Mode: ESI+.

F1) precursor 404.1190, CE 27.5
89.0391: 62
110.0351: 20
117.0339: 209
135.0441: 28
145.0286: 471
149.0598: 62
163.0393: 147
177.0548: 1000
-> Likely O-Feruloylgalactaric acid, COc1cc(C=CC(=O)OC(C(=O)O)C(O)C(O)C(O)C(=O)O)ccc1O (C16H18O11, [M+NH4]+). (p = 0.80).
Annotated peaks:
- 89.0391 C7H5+
- 117.0339 C8H5O+
- 145.0286 C9H5O2+
- 149.0598 C9H9O2+ (piece *C=Cc1ccc(O)c(OC)c1)
- 163.0393 C9H7O3+ caffeoyl acylium
- 177.0548 C10H9O3+ feruloyl acylium
Chance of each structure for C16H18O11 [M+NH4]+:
- O-Feruloylgalactaric acid, COc1cc(C=CC(=O)OC(C(=O)O)C(O)C(O)C(O)C(=O)O)ccc1O 0.80
- not listed 0.20

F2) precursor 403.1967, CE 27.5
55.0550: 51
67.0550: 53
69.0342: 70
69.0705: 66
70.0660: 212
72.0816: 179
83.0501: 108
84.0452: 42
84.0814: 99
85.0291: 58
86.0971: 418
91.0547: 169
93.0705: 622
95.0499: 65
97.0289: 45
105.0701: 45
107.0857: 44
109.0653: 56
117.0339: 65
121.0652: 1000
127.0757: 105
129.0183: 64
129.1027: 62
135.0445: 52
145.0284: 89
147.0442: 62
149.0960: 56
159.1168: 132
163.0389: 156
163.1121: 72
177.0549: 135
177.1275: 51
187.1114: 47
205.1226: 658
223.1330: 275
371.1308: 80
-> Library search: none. No confident formula. Precursor loses C6H12O6 to 223.1330. Low-mass fragments fit 163.1121 C11H15O+, 159.1168 C12H15+, 149.0960 C10H13O+, 129.1027 C6H13N2O+, 129.0183 C5H5O4+, 127.0757 C7H11O2+, 121.0652 C8H9O+, 109.0653 C7H9O+, 95.0499 C6H7O+, 93.0705 C7H9+, 91.0547 C7H7+, 86.0971 C5H12N+, 85.0291 C4H5O2+, 84.0814 C5H10N+, 69.0705 C5H9+, 69.0342 C4H5O+. Possible markers: 91.0547 (benzyl or tropylium), 86.0971 (leucine or isoleucine immonium).

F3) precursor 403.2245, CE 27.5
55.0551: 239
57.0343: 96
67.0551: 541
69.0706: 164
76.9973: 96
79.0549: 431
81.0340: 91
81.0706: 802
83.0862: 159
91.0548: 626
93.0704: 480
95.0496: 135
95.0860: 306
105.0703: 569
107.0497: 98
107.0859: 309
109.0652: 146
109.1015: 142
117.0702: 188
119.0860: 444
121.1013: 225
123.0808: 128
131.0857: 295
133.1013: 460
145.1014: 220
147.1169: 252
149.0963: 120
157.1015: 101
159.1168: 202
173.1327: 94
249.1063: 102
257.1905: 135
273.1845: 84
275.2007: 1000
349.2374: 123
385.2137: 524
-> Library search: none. Ranked ion formulas (unconfirmed): C20H36O6P+ 0.71. The first would be C20H35O6P as [M+H]+. If C20H36O6P+: assigned ions: 385.2137 C20H34O5P+, 275.2007 C18H27O2+, 257.1905 C18H25O+, 173.1327 C13H17+, 159.1168 C12H15+, 157.1015 C12H13+, 149.0963 C10H13O+, 147.1169 C11H15+, 145.1014 C11H13+, 133.1013 C10H13+, 131.0857 C10H11+, 123.0808 C8H11O+, 121.1013 C9H13+, 119.0860 C9H11+, 117.0702 C9H9+, 109.1015 C8H13+, 109.0652 C7H9O+, 107.0859 C8H11+, 107.0497 C7H7O+, 105.0703 C8H9+, 95.0860 C7H11+, 95.0496 C6H7O+, 93.0704 C7H9+, 91.0548 C7H7+, 83.0862 C6H11+, 81.0706 C6H9+, 81.0340 C5H5O+, 79.0549 C6H7+, 69.0706 C5H9+, 67.0551 C5H7+, 57.0343 C3H5O+, 55.0551 C4H7+. Precursor loses H2O to 385.2137.

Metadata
Organism listed for the study: Begonia cucullata
Instrument: Q Exactive
Project: Reference metabolome of Begonia cucullata, several tissues, redundant spectra removed
